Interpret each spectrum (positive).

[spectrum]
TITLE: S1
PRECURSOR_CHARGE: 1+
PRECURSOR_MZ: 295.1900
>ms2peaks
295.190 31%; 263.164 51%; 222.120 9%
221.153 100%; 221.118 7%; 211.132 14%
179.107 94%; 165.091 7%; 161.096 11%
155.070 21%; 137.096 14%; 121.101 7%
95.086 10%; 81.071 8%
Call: Losses from the precursor: CH4O to 263.164. C17H27O4+; most likely C17H26O4 as [M+H]+. No structure assigned. Confidence 0.75. tR 10.6 min.

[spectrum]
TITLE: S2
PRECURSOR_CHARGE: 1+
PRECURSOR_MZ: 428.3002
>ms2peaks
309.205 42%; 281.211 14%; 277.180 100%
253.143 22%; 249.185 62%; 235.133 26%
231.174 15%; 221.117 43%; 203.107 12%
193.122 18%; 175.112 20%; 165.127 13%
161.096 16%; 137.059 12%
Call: Assigned ions: 249.185 C16H25O2+, 221.117 C13H17O3+. C23H42NO6+; most likely C23H38O6 as [M+NH4]+. No structure assigned. Confidence 0.78. tR 10.6 min.

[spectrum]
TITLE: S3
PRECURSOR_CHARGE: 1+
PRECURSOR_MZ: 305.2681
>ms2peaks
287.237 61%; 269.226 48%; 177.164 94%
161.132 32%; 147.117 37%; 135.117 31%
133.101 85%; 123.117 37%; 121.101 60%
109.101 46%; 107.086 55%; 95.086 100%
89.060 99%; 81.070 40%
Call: C17H37O4+; most likely C17H36O4 as [M+H]+. No structure assigned. Likely class: Organooxygen compounds. This scan alone may not settle the call. Confidence 0.91. tR 10.6 min.

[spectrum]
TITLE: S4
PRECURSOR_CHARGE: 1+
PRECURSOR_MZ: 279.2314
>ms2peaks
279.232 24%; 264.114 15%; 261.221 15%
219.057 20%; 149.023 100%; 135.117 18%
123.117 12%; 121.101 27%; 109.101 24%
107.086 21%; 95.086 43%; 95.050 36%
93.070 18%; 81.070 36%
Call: Losses from the precursor: H2O to 261.221. Assigned ions: 121.101 C9H13+, 95.086 C7H11+, 95.050 C6H7O+, 81.070 C6H9+. Composition C18H31O2+; not identified further. Confidence 0.99. tR 10.6 min.

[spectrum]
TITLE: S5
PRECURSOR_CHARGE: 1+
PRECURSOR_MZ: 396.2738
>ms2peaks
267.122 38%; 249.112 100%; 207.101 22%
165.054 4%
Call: Peaks explained: 267.122 C14H19O5+, 207.101 C12H15O3+, 165.054 C9H9O3+. Ion formula probably C22H38NO5+. Much of the strong signal is not assigned to this ion. tR 10.6 min.

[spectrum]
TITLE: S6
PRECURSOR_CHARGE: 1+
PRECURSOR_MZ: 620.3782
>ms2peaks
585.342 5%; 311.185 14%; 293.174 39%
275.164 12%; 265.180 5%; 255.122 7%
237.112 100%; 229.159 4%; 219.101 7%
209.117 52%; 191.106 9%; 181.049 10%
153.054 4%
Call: Assigned ions: 311.185 C17H27O5+, 293.174 C17H25O4+, 275.164 C17H23O3+, 237.112 C13H17O4+, 209.117 C12H17O3+, 181.049 C9H9O4+. Ion formula probably C34H54NO9+. Confidence 0.55. tR 10.7 min.

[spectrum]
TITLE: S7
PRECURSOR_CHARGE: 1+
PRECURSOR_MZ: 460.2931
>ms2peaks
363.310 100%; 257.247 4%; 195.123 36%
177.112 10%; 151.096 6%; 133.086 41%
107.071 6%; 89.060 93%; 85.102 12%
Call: Fragment formulas: 363.310 C20H43O5+, 195.123 C8H19O5+, 177.112 C8H17O4+, 107.071 C4H11O3+, 89.060 C4H9O2+, 85.102 C6H13+. [M+NH4]+ of C20H42O8S; probably CCCCCCCCCCCCOCCOCCOCCOCCOS(=O)(=O)O or a near isomer. Likely class: Organic sulfuric acids and derivatives. Confidence 0.75. tR 10.7 min.
Ranked candidates for C20H42O8S [M+NH4]+: CCCCCCCCCCCCOCCOCCOCCOCCOS(=O)(=O)O (75%); not listed (25%)

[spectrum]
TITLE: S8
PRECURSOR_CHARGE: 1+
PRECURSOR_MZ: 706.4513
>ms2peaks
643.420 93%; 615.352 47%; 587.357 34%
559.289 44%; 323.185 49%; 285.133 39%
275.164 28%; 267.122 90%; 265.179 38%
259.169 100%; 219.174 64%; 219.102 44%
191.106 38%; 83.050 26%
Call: Assigned ions: 643.420 C38H59O8+, 267.122 C14H19O5+, 259.169 C17H23O2+, 219.174 C15H23O+. Ion formula probably C39H64NO10+. Confidence 0.53. tR 10.7 min.

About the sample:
Source given for the study: environmental samples
Instrument: Q Exactive
Preparation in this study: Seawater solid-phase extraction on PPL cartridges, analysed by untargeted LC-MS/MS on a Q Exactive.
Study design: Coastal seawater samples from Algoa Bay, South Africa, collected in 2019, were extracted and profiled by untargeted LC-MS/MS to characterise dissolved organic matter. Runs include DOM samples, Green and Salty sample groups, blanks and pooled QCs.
Extract: PPL solid-phase extraction
Material: coastal sea water DOM
Data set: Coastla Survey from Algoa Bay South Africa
